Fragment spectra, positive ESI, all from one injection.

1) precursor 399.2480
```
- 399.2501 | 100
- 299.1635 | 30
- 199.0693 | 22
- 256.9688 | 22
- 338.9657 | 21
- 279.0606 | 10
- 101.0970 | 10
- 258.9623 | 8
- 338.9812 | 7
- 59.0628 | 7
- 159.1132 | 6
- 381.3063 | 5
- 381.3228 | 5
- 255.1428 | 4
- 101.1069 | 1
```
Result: Tri(butoxyethyl)phosphate, CCCCOCCOP(=O)(OCCOCCCC)OCCOCCCC or a close isomer (C18H39O7P, [M+H]+). It comes off at 181 s.

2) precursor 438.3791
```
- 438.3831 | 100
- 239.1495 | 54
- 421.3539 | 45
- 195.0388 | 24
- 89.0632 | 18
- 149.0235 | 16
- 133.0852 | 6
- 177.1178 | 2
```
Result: Mass differences fit NH3 to 421.3539. C23H52NO6+; most likely C23H48O6 as [M+NH4]+. No structure assigned. It comes off at 182 s.
Possible structures for C23H48O6 [M+NH4]+ (probability): 2-[2-[2-[2-(2-tridecoxyethoxy)ethoxy]ethoxy]ethoxy]ethanol, CCCCCCCCCCCCCOCCOCCOCCOCCOCCO: 11%; CCCCCCCCCCCC(C)OCCOCCOCCOCCOCCO (in silico): 6%; other: 83%

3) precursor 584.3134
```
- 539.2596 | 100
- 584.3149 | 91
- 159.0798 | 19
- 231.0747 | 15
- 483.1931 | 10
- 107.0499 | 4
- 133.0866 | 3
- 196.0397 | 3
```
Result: Mass differences fit C2H7N to 539.2596. Ranked ion formulas (unconfirmed): C33H47NO6P+, score 0.09. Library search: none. It comes off at 182 s.

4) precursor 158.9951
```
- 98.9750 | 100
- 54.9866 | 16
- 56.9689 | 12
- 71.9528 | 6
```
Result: Reads as inorganic or metal-containing ion. It comes off at 188 s.

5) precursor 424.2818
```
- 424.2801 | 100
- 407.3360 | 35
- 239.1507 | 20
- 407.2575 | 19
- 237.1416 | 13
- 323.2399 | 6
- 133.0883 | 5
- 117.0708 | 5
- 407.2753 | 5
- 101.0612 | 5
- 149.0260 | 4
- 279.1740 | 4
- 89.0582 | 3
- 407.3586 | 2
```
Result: Mass differences fit NH3 to 407.2575. By mass alone: 117.0708 C9H9+. Formula: undetermined. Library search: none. It comes off at 189 s.

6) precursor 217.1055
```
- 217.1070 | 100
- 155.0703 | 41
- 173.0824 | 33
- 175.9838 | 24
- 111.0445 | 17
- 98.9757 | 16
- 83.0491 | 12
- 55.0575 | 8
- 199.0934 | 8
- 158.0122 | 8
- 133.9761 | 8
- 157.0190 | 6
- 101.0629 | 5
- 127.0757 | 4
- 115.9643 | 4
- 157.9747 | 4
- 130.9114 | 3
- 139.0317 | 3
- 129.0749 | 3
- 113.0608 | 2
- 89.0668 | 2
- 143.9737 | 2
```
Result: [M+H]+ of C10H16O5; probably Lactone G (AA-DEG), O=C1CCCCC(=O)OCCOCCO1 or a near isomer. It comes off at 191 s.
Possible structures (probability): Lactone G (AA-DEG), O=C1CCCCC(=O)OCCOCCO1 as [M+H]+: 34%; bis(2-hydroxyethyl) hexanedioate, O=C(CCCCC(=O)OCCO)OCCO as [M+H-H2O]+: 7%; other: 59%

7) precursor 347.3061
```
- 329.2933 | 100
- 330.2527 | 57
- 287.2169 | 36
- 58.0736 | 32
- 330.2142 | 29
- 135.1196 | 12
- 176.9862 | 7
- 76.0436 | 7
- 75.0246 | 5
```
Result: Tentative composition C20H41O4+. The selected precursor is its M+2 isotope peak. It comes off at 198 s.

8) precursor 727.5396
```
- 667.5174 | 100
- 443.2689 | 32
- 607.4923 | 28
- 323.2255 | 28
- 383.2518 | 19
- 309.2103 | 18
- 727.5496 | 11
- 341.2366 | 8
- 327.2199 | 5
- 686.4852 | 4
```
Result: Mass differences fit C2H4O2 to 667.5174. Ranked ion formulas (unconfirmed): C40H76N2O7P+, score 0.19. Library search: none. It comes off at 200 s.

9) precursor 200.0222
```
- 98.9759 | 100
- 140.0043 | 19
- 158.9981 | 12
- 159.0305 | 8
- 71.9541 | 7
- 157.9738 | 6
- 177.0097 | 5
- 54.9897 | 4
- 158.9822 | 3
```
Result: Probably not a sample metabolite as such: calcium adduct ion, CaC6H10NO4+. It comes off at 227 s.

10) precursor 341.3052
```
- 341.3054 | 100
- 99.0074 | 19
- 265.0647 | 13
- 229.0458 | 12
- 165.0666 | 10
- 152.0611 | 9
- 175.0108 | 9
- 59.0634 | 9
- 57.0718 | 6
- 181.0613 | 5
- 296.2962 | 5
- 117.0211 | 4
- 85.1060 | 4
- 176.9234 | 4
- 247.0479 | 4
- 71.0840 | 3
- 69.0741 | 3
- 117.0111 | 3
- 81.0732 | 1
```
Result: Tentative composition C21H41O3+. This spectrum alone may not be enough to confirm it. It comes off at 227 s.

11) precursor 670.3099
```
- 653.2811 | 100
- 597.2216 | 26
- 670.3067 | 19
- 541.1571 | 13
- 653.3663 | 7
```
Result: Ranked ion formulas (unconfirmed): C32H48NO14+, score 0.18. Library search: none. It comes off at 229 s.

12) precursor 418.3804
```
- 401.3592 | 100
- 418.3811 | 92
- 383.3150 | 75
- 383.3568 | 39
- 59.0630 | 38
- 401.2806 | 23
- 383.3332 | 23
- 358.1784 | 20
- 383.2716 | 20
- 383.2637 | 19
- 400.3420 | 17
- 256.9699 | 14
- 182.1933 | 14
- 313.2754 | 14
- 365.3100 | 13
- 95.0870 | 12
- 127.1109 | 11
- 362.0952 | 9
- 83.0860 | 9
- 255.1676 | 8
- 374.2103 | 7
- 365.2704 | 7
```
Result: By mass alone: 83.0860 C6H11+. Formula: undetermined. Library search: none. It comes off at 241 s.

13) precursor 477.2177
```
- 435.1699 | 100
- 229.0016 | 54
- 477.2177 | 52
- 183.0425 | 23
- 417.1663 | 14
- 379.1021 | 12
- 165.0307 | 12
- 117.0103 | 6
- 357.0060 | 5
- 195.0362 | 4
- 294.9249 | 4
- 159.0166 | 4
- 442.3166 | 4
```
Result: Mass differences fit C3H6 to 435.1699. Tentative composition C22H39O7P2+. It comes off at 245 s.

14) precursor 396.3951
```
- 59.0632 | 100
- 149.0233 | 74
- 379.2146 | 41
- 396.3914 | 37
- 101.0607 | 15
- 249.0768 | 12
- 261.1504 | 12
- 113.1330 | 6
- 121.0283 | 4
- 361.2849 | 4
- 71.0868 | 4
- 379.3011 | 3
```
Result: By mass alone: 113.1330 C8H17+, 101.0607 C5H9O2+. Formula: undetermined. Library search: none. It comes off at 251 s.

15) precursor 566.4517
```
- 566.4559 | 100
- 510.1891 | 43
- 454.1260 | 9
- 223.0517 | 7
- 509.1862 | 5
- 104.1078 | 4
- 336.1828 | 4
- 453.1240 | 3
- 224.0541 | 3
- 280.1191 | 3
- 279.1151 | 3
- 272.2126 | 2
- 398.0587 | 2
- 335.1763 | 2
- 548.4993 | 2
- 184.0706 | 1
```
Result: Tentative composition C30H65NO6P+. It comes off at 294 s.

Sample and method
Source: Homo sapiens
Study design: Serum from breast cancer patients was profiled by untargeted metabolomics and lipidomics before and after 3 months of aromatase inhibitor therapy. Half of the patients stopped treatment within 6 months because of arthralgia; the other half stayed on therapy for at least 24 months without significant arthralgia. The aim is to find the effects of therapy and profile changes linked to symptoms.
Sample metadata: time: baseline; material: serum; method: positive mode; clinical group: no significant arthralgia, stayed on therapy; treatment: before aromatase inhibitor therapy
Study: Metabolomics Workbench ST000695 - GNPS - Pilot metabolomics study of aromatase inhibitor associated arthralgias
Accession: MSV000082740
